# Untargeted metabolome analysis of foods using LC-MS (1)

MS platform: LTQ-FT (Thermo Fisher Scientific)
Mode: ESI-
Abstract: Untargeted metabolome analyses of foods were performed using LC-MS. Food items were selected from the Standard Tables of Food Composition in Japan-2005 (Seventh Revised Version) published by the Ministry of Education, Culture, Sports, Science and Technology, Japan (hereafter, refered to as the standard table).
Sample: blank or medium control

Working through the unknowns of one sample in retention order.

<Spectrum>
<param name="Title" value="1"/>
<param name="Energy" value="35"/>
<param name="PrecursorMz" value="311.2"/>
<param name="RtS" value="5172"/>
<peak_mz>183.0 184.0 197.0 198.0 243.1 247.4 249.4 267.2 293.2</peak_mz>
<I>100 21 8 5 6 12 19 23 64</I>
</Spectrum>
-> Tentative composition C17H27O3S-. This spectrum alone may not be enough to confirm it.

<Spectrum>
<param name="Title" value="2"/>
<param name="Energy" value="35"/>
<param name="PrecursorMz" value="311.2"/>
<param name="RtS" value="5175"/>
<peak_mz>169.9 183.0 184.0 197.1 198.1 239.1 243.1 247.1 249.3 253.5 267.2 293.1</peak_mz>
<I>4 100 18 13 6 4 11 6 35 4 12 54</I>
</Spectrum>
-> Tentative composition C17H27O3S-. This spectrum alone may not be enough to confirm it.

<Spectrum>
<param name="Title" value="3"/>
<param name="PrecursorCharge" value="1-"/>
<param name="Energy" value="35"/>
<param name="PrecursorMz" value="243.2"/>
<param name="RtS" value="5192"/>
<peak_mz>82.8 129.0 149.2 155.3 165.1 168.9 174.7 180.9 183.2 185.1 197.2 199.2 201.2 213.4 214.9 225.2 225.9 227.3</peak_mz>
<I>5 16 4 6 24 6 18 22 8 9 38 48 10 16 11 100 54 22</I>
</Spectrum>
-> Tentative composition C14H27O3-. This spectrum alone may not be enough to confirm it.

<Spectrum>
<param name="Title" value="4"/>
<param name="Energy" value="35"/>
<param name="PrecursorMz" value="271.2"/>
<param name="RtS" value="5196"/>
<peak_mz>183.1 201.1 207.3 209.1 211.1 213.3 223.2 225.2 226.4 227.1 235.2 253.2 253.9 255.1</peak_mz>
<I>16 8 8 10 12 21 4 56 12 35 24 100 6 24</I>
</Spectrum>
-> Tentative composition C16H31O3-. This spectrum alone may not be enough to confirm it.

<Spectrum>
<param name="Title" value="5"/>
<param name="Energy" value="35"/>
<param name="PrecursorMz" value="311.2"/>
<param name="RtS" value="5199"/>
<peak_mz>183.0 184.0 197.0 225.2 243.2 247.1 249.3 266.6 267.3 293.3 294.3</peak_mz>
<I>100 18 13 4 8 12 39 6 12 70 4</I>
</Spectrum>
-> Tentative composition C17H27O3S-. This spectrum alone may not be enough to confirm it.

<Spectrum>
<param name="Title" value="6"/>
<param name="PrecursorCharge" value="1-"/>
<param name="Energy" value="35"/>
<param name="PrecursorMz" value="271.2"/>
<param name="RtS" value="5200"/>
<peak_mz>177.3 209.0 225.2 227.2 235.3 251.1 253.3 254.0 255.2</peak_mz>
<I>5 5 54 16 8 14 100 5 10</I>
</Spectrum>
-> Tentative composition C16H31O3-. This spectrum alone may not be enough to confirm it.

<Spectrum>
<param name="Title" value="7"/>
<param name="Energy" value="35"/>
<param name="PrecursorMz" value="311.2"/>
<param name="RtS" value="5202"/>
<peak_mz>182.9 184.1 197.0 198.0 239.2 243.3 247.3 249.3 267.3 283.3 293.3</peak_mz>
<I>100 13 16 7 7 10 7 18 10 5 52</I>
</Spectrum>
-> Tentative composition C17H27O3S-. This spectrum alone may not be enough to confirm it.

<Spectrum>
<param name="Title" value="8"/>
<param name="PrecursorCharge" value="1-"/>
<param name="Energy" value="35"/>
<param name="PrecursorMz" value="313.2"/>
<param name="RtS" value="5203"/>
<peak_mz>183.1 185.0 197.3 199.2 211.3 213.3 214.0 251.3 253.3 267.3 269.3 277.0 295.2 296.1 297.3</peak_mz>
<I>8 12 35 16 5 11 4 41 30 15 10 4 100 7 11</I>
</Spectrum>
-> Tentative composition C18H33O4-. This spectrum alone may not be enough to confirm it.

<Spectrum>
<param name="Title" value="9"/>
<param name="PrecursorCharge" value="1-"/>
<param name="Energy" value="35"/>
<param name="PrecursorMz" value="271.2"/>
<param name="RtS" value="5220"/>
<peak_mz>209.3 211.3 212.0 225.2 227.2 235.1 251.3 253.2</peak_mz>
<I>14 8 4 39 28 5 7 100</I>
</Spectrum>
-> Ion formula C16H31O3-; adduct and structure open. This scan alone may not settle the call.

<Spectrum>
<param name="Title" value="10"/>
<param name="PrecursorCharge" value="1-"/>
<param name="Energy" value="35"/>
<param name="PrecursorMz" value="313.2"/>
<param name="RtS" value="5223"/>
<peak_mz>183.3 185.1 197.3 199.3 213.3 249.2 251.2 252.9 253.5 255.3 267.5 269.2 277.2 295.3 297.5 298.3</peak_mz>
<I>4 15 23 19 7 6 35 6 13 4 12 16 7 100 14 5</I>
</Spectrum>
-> Tentative composition C18H33O4-. This spectrum alone may not be enough to confirm it.

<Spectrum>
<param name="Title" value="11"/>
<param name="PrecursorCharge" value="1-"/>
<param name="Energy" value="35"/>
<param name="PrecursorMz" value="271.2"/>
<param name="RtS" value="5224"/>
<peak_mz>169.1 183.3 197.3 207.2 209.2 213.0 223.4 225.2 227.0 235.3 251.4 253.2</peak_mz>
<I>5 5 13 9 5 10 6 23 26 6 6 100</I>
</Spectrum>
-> Ion formula C16H31O3-; adduct and structure open. This scan alone may not settle the call.

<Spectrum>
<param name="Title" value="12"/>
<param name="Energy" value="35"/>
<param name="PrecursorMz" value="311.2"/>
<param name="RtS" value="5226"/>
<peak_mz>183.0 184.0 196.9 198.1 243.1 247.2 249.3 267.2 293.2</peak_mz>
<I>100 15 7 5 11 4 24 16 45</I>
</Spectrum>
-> Tentative composition C17H27O3S-. This spectrum alone may not be enough to confirm it.

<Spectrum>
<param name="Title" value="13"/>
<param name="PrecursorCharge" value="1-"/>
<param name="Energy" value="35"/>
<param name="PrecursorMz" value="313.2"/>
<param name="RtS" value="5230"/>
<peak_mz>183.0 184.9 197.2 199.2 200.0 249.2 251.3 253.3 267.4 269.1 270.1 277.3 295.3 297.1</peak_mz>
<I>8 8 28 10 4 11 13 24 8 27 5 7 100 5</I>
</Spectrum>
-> Tentative composition C18H33O4-. This spectrum alone may not be enough to confirm it.

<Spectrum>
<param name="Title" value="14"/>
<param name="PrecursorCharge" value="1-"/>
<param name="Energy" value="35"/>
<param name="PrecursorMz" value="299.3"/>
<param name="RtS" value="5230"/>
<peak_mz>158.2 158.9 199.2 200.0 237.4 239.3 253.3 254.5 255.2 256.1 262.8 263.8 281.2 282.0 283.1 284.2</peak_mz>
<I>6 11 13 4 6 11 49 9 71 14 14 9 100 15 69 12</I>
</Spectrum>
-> Tentative composition C18H35O3-. This spectrum alone may not be enough to confirm it.

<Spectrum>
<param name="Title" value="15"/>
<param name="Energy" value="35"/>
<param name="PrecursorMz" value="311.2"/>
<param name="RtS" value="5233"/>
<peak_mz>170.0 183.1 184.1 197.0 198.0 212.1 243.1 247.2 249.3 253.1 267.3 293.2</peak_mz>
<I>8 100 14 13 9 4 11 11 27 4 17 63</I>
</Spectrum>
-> Tentative composition C17H27O3S-. This spectrum alone may not be enough to confirm it.

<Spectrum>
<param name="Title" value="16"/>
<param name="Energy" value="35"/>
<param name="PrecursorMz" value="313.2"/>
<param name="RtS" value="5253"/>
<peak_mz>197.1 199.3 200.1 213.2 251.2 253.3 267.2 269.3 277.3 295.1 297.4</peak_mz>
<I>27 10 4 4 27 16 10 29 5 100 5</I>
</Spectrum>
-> Tentative composition C18H33O4-. Another ion of the same compound would help confirm this.
